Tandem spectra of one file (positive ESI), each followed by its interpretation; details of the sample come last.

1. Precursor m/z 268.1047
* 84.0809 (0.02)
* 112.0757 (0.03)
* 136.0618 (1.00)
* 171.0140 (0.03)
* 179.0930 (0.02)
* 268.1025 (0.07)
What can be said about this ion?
[M+H]+ of C10H13N5O4, probably Adenosine, Nc1ncnc2c1ncn2C1OC(CO)C(O)C1O. Likely class: Purine nucleosides. Retention time: 41 s.
Possible structures for C10H13N5O4 [M+H]+ (probability): Adenosine, Nc1ncnc2c1ncn2C1OC(CO)C(O)C1O 71% | none of these 29%
Assigned peaks: 268.1025 C10H14N5O4+ (precursor) | 136.0618 C5H6N5+ protonated adenine

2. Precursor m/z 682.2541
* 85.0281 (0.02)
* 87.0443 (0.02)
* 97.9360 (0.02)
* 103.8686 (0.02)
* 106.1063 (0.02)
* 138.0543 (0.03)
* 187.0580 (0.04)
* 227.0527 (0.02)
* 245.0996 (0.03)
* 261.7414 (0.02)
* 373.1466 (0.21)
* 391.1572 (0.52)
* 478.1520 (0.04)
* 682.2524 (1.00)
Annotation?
Ranked ion formulas (unconfirmed): C26H45NNaO18+, score 0.23. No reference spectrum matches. Retention time: 41 s.

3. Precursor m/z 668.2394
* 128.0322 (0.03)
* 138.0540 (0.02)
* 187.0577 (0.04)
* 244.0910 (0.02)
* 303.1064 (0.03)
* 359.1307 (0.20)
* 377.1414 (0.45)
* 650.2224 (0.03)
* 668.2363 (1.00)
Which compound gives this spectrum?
Ranked ion formulas (unconfirmed): C25H43NNaO18+, score 0.12. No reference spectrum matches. Retention time: 41 s.

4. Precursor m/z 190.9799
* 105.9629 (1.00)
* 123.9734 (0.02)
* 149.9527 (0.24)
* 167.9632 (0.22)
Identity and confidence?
Likely inorganic or metal-containing ion. Retention time: 46 s.

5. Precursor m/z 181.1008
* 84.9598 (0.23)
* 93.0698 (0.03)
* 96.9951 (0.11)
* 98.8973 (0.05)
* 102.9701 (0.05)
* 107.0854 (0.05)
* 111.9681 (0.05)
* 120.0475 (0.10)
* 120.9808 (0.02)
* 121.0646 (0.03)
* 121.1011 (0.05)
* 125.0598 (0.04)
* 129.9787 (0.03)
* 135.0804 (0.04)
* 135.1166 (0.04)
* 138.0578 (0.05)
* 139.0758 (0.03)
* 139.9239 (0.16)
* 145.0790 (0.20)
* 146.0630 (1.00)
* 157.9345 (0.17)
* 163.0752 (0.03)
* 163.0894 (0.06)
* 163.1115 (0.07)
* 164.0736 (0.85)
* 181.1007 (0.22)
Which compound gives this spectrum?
Ion formula probably C6H17N2O2S+. This spectrum alone may not be enough to confirm it. Retention time: 50 s.
Assigned peaks: 181.1007 C6H17N2O2S+ (precursor) | 164.0736 C6H14NO2S+ | 163.0894 C6H15N2OS+ | 146.0630 C6H12NOS+ | 145.0790 C6H13N2S+ | 138.0578 C4H12NO2S+ | 120.0475 C4H10NOS+

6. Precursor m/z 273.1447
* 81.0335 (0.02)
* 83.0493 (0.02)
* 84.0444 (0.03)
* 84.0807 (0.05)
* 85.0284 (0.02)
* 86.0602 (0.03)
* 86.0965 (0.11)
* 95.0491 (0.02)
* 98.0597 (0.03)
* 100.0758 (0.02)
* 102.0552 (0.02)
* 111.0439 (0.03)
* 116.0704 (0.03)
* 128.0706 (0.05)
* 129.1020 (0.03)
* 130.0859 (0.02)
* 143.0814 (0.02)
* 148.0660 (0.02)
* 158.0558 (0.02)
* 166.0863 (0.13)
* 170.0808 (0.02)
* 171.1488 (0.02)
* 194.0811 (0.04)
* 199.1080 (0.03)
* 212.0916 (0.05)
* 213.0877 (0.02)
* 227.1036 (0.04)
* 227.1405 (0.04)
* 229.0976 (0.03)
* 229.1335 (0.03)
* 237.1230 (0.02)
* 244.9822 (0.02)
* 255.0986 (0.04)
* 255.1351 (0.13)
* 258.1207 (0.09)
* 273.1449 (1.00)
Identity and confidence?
The ion is C12H21N2O5+. Retention time: 57 s.
Assigned peaks: 273.1449 C12H21N2O5+ (precursor) | 258.1207 C11H18N2O5+• | 237.1230 C12H17N2O3+ | 213.0877 C9H13N2O4+ | 212.0916 C10H14NO4+ | 199.1080 C9H15N2O3+ | 194.0811 C10H12NO3+ | 171.1488 C9H19N2O+ | 170.0808 C8H12NO3+ | 166.0863 C9H12NO2+ | 143.0814 C6H11N2O2+ | 130.0859 C6H12NO2+ | 129.1020 C6H13N2O+ | 128.0706 C6H10NO2+ | 116.0704 C5H10NO2+ | 111.0439 C6H7O2+ | 102.0552 C4H8NO2+ | 100.0758 C5H10NO+ | 98.0597 C5H8NO+ | 95.0491 C6H7O+ | 86.0965 C5H12N+ | 86.0602 C4H8NO+ | 85.0284 C4H5O2+ | 84.0807 C5H10N+ | 84.0444 C4H6NO+ | 83.0493 C5H7O+ | 81.0335 C5H5O+

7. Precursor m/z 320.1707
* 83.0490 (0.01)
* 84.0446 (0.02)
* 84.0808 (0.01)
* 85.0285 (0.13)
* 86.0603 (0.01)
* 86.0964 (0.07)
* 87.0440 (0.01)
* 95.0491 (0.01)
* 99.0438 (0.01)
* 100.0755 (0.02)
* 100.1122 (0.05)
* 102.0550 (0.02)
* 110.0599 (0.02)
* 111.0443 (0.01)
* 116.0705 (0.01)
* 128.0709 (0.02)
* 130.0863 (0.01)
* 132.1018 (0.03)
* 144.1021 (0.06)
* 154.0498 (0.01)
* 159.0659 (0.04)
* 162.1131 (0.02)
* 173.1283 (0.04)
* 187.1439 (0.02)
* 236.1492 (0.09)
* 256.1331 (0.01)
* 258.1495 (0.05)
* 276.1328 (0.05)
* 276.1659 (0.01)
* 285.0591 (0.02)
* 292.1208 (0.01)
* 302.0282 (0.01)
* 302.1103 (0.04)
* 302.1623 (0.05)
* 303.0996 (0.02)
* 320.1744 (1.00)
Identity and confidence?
Ranked ion formulas (unconfirmed): C14H26NO7+, score 0.80. The first would be C14H25NO7 as [M+H]+. Under C14H26NO7+: assigned ions: 236.1492 C10H22NO5+, 162.1131 C7H16NO3+, 159.0659 C7H11O4+, 154.0498 C7H8NO3+, 144.1021 C7H14NO2+, 132.1018 C6H14NO2+, 130.0863 C6H12NO2+, 128.0709 C6H10NO2+, 116.0705 C5H10NO2+, 111.0443 C6H7O2+, 110.0599 C6H8NO+, 102.0550 C4H8NO2+, 100.1122 C6H14N+, 100.0755 C5H10NO+, 99.0438 C5H7O2+, 95.0491 C6H7O+, 87.0440 C4H7O2+, 86.0964 C5H12N+, 86.0603 C4H8NO+, 85.0285 C4H5O2+, 84.0808 C5H10N+, 84.0446 C4H6NO+, 83.0490 C5H7O+. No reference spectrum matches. Retention time: 59 s.

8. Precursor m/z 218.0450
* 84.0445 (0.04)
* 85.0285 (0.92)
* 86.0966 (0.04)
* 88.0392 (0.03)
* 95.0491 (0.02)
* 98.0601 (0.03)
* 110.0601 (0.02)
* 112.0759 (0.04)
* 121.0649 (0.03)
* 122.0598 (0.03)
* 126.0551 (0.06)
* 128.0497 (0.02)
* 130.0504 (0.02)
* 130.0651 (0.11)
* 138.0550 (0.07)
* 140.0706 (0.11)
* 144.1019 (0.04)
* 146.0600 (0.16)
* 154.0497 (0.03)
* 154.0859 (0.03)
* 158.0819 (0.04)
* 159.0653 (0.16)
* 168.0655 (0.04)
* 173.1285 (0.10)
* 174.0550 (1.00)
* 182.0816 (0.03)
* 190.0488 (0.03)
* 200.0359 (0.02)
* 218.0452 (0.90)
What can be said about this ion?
The ion is C11H8NO4+. Retention time: 64 s.

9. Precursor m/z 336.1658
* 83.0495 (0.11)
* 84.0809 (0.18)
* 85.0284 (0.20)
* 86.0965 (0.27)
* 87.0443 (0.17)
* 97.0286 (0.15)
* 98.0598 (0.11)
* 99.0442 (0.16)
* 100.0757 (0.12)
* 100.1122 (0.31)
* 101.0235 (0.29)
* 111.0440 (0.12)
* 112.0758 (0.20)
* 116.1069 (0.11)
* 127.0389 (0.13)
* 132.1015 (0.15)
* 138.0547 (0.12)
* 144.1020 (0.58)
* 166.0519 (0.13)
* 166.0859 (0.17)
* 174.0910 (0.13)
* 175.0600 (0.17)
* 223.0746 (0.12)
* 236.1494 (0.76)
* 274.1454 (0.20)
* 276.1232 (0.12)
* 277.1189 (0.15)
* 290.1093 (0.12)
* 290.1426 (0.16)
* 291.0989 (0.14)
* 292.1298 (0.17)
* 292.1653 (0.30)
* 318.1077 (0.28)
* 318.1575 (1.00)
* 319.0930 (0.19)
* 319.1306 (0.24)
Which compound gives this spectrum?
Low-mass fragments fit 144.1020 C7H14NO2+, 132.1015 C6H14NO2+, 127.0389 C6H7O3+, 116.1069 C6H14NO+, 112.0758 C6H10NO+, 111.0440 C6H7O2+, 101.0235 C4H5O3+, 100.1122 C6H14N+, 100.0757 C5H10NO+, 99.0442 C5H7O2+, 98.0598 C5H8NO+, 97.0286 C5H5O2+, 87.0443 C4H7O2+, 86.0965 C5H12N+, 85.0284 C4H5O2+, 84.0809 C5H10N+, 83.0495 C5H7O+. Often a marker: 86.0965 (leucine or isoleucine immonium), 84.0809 (lysine or pipecolate immonium); isomers are possible. No formula scored well. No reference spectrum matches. Retention time: 64 s.

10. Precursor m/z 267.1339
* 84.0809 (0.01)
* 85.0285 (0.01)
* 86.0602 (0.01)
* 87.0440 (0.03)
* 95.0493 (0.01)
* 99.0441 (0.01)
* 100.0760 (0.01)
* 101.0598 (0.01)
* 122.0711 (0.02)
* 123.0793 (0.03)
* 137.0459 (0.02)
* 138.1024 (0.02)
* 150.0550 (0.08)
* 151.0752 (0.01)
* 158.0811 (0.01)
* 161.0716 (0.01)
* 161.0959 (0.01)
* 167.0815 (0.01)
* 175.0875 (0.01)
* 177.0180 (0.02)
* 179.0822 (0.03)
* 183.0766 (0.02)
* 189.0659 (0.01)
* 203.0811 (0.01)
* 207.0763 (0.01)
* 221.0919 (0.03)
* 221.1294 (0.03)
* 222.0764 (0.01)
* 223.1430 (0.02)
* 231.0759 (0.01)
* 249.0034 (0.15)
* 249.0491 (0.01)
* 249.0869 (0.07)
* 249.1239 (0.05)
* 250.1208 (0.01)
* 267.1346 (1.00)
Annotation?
The ion is C13H19N2O4+. Retention time: 68 s.

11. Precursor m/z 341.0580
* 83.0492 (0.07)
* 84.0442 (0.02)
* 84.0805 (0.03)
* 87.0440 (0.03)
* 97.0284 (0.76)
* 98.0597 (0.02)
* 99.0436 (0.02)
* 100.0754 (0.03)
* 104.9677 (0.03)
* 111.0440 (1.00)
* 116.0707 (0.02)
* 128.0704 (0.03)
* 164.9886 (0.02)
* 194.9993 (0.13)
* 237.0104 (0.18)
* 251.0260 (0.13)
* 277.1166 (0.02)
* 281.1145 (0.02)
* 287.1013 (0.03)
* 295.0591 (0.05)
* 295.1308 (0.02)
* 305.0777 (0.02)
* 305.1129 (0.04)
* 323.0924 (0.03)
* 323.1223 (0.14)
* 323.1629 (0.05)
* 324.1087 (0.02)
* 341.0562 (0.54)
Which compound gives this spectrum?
Precursor loses C6H10O4 to 194.9993. Low-mass fragments fit 111.0440 C6H7O2+, 97.0284 C5H5O2+, 83.0492 C5H7O+. No formula scored well. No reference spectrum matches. Retention time: 70 s.

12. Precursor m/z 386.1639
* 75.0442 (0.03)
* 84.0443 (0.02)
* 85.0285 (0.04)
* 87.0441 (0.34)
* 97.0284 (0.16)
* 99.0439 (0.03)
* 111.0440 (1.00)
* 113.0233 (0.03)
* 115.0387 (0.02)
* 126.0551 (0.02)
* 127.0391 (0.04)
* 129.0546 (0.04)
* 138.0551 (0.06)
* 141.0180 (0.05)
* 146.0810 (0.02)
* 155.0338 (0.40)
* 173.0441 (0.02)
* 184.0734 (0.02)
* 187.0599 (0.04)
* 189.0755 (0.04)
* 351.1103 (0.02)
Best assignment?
Ion C14H28NO11+, likely [M+NH4]+ of C14H24O11; structure open. Likely class: Organooxygen compounds. Retention time: 71 s.
Assigned peaks: 155.0338 C7H7O4+ | 141.0180 C6H5O4+ | 111.0440 C6H7O2+ | 97.0284 C5H5O2+ | 87.0441 C4H7O2+ | 85.0285 C4H5O2+

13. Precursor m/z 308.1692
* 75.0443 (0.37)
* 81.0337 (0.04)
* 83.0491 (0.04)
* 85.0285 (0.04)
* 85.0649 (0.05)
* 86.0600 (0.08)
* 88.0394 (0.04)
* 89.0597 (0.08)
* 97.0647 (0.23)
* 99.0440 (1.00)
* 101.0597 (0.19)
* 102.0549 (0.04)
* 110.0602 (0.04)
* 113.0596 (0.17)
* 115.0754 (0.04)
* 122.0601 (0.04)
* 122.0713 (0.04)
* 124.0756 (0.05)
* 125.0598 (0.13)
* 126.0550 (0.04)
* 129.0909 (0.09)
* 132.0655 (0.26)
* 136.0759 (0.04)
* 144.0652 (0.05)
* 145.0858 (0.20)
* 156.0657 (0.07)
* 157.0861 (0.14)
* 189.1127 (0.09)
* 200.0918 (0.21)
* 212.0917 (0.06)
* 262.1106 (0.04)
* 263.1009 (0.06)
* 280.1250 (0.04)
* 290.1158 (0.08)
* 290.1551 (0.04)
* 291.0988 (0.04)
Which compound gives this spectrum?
Ion C13H26NO7+, likely [M+H]+ of C13H25NO7; structure open. Retention time: 72 s.
Assigned peaks: 212.0917 C10H14NO4+ | 189.1127 C9H17O4+ | 157.0861 C8H13O3+ | 156.0657 C7H10NO3+ | 144.0652 C6H10NO3+ | 136.0759 C8H10NO+ | 132.0655 C5H10NO3+ | 129.0909 C7H13O2+ | 126.0550 C6H8NO2+ | 125.0598 C7H9O2+ | 124.0756 C7H10NO+ | 115.0754 C6H11O2+ | 113.0596 C6H9O2+ | 102.0549 C4H8NO2+ | 101.0597 C5H9O2+ | 99.0440 C5H7O2+ | 97.0647 C6H9O+ | 89.0597 C4H9O2+ | 88.0394 C3H6NO2+ | 86.0600 C4H8NO+ | 85.0649 C5H9O+ | 83.0491 C5H7O+ | 81.0337 C5H5O+ | 75.0443 C3H7O2+

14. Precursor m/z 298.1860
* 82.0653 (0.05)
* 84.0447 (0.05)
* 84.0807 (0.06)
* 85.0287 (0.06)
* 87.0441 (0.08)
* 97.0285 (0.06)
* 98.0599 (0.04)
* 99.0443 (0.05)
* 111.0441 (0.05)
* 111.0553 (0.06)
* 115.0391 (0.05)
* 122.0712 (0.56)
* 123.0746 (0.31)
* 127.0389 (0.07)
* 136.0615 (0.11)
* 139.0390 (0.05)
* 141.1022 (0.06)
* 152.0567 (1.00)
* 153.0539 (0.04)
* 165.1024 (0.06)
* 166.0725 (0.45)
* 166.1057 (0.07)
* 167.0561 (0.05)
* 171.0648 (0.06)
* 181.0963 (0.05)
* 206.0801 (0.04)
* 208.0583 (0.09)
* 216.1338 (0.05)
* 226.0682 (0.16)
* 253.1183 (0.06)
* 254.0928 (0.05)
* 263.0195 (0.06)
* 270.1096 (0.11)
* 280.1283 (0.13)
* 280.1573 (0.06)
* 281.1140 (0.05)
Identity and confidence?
Ion formula probably C12H28NO7+. This spectrum alone may not be enough to confirm it. Retention time: 83 s.

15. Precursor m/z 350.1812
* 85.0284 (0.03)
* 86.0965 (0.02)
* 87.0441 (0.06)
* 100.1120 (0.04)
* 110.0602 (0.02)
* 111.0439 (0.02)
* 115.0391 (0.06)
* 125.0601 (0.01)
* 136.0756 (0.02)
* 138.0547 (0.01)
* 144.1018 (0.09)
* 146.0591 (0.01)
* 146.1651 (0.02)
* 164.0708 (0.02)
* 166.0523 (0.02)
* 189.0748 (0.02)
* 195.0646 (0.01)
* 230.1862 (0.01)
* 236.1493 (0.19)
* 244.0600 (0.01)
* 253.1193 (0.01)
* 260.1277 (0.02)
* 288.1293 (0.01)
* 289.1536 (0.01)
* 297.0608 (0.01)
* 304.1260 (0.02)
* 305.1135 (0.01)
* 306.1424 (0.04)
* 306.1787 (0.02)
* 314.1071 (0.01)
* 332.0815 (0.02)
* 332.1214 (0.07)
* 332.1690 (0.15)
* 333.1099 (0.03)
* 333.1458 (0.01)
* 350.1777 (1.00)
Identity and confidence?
Low-mass fragments fit 146.1651 C7H20N3+, 144.1018 C7H14NO2+, 138.0547 C7H8NO2+, 136.0756 C8H10NO+, 125.0601 C7H9O2+, 115.0391 C5H7O3+, 111.0439 C6H7O2+, 110.0602 C6H8NO+, 100.1120 C6H14N+, 87.0441 C4H7O2+, 86.0965 C5H12N+, 85.0284 C4H5O2+. No formula scored well. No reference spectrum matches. Retention time: 83 s.

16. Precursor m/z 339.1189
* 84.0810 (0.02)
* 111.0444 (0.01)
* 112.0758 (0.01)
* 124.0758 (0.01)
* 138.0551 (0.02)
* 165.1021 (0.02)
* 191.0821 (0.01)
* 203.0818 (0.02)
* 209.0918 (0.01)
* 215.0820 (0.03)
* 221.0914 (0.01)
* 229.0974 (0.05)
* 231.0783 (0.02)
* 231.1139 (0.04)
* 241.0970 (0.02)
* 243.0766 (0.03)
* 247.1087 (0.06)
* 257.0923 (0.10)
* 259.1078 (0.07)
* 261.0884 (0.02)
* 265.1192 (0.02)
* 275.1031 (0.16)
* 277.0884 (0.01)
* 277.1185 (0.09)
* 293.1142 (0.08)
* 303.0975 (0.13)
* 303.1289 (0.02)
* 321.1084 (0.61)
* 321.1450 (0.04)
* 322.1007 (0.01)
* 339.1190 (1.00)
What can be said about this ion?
Ion C15H19N2O7+, likely [M+H]+ of C15H18N2O7; structure open. Retention time: 85 s.
Assigned peaks: 339.1190 C15H19N2O7+ (precursor) | 321.1084 C15H17N2O6+ | 303.0975 C15H15N2O5+ | 277.1185 C14H17N2O4+ | 275.1031 C14H15N2O4+ | 259.1078 C14H15N2O3+ | 257.0923 C14H13N2O3+ | 243.0766 C13H11N2O3+ | 229.0974 C13H13N2O2+ | 215.0820 C12H11N2O2+

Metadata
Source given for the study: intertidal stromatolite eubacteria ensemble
Instrument: Q Exactive
Sample metadata: method: C18 reverse phase, positive ESI, Q Exactive; material: pool water (dissolved organic matter); extract: methanol (100%); site: S7; setting: stromatolite barrage pool
Project: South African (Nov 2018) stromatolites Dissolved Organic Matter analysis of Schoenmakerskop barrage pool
